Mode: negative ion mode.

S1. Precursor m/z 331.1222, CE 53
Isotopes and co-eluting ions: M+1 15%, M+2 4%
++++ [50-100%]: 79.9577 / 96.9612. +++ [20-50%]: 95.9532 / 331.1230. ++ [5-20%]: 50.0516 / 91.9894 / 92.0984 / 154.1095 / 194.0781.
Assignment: C15H23O6S-; most likely C15H24O6S as [M-H]-. No structure assigned. RT = 1.1 min

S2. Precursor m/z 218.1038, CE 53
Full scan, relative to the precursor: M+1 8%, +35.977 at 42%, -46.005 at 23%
++++ [50-100%]: 57.0382 / 66.0078 / 91.9909 / 146.0833 [C6H12NO3- (loss of C3H4O2)].
Assignment: Tentative composition C9H16NO5-. (p = 0.51). RT = 1.2 min

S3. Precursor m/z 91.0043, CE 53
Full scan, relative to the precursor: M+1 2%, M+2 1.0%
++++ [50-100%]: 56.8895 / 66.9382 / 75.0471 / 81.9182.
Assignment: Likely inorganic or metal-containing ion. (p = 0.65). RT = 1.2 min

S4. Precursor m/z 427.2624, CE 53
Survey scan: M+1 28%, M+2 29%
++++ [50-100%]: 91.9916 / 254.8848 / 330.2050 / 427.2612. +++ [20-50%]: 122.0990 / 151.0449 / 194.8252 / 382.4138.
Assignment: Tentative composition C24H40ClO4-. Another ion of the same compound would help confirm this. Much of the strong signal is not assigned to this ion. RT = 1.3 min

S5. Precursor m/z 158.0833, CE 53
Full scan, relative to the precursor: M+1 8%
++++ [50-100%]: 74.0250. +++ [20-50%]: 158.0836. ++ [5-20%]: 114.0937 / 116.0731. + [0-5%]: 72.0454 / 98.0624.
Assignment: Losses from the precursor: C2H2O to 116.0731. By mass alone: 74.0250 C2H4NO2-. Possible markers: 74.0250 (glycinate). RT = 1.4 min

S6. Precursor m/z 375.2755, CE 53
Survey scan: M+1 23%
++++ [50-100%]: 75.0091 [C2H3O3-] / 375.2766 [precursor]. +++ [20-50%]: 72.9934 [C2HO3-]. ++ [5-20%]: 197.9247.
Assignment: Tentative composition C20H39O6-. This scan alone may not settle the call. (p = 0.89). RT = 1.4 min

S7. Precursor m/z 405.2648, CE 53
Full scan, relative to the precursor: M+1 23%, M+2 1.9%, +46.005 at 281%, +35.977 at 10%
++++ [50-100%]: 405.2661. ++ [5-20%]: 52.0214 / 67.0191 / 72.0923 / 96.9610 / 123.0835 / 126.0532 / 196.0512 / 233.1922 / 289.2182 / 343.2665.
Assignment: Tentative composition C24H37O5-. RT = 1.5 min

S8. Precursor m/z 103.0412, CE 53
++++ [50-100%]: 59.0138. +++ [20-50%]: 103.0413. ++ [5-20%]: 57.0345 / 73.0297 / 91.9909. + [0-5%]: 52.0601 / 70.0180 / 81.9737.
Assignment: Losses from the precursor: CH2O to 73.0297. By mass alone: 73.0297 C3H5O2-, 59.0138 C2H3O2-, 57.0345 C3H5O-. RT = 1.5 min

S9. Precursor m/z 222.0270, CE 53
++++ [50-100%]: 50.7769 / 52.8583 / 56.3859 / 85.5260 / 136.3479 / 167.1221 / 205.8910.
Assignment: Tentative composition C7H12NO3S2-. This scan alone may not settle the call. Much of the strong signal is not assigned to this ion. RT = 1.5 min

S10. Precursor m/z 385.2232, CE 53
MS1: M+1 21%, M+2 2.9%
++++ [50-100%]: 75.0091 [C2H3O3-] / 385.2238 [precursor]. +++ [20-50%]: 85.0301 [C4H5O2-]. ++ [5-20%]: 55.0188 [C3H3O-] / 57.0344 [C3H5O-] / 59.0137 [C2H3O2-] / 68.9983 [C3HO2-] / 71.0140 [C3H3O2-] / 72.9933 [C2HO3-] / 91.9910 / 113.0257. + [0-5%]: 67.0190 [C4H3O-] / 72.9899 / 83.0143 [C4H3O2-] / 84.0219 / 85.0822 / 87.0095 [C3H3O3-] / 95.0147 [C5H3O2-] / 99.0095.
Assignment: Tentative composition C20H33O7-. (p = 0.67). RT = 1.6 min

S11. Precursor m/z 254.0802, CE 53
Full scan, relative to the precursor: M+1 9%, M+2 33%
++++ [50-100%]: 71.0504 [C4H7O-] / 88.0410 [C3H6NO2-] / 146.0837 / 218.1038 [C9H16NO5- (loss of HCl)]. +++ [20-50%]: 91.9896. ++ [5-20%]: 59.0141 [C2H3O2- acetate or sugar cross-ring ion] / 63.9627 / 71.0141 [C3H3O2-] / 99.0466 / 143.0668.
Assignment: [M+Cl]- of C9H17NO5, probably pantothenic acid, CC(C)(CO)C(O)C(=O)NCCC(=O)O. Class: Organooxygen compounds. (p = 0.86). RT = 1.7 min.
Candidates for C9H17NO5 [M+Cl]-, with the chance of each: pantothenic acid, CC(C)(CO)C(O)C(=O)NCCC(=O)O 0.86 | other 0.14

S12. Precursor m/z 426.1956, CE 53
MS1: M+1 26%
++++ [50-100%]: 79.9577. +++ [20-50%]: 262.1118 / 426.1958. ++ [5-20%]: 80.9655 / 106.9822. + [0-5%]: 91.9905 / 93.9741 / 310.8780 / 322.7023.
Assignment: Ranked ion formulas (unconfirmed): C21H32NO6S- 0.72. Top candidate: [M-H]- of C21H33NO6S. Under C21H32NO6S-: peaks explained: 262.1118 C11H20NO4S-, 80.9655 HO3S-. RT = 1.7 min

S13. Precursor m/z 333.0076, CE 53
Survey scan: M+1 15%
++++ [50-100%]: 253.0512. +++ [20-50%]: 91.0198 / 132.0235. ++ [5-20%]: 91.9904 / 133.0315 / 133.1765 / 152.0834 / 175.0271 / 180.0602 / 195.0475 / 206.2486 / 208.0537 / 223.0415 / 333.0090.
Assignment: Losses from the precursor: SO3 to 253.0512. RT = 1.7 min

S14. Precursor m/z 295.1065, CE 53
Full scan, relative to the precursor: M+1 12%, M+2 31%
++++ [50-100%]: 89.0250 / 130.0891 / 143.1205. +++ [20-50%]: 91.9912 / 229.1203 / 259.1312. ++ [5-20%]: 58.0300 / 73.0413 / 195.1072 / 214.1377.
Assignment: C11H20ClN2O5-; most likely C11H20N2O5 as [M+Cl]-. No structure assigned. Much of the strong signal is not assigned to this ion. RT = 1.8 min

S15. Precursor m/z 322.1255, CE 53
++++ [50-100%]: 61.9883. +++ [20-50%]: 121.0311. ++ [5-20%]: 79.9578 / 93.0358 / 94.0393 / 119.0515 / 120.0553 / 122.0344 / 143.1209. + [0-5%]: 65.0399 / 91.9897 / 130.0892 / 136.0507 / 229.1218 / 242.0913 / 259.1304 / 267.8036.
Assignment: Ranked ion formulas (unconfirmed): C11H20N3O8- 0.23. The spectrum may be mixed. RT = 1.8 min

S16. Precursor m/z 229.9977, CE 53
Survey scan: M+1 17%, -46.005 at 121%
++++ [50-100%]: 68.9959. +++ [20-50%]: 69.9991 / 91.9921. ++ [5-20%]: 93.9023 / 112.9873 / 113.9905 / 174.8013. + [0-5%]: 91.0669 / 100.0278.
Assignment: Tentative composition C4H3F6O4-. What was isolated is the M+1 isotope of that ion. (p = 0.61). RT = 1.8 min

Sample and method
Source: Mus musculus
Mass spectrometer: Thermo Q Exactive Orbitrap
Preparation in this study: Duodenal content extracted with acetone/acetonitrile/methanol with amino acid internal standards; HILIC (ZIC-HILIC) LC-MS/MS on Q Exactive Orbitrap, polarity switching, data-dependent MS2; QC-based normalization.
Dose: 3 µg per mouse
Treatment: intracerebroventricular leptin
Material: duodenum intestinal content
Time: 4 h after injection
Run details: sample source: Intestinal content
Data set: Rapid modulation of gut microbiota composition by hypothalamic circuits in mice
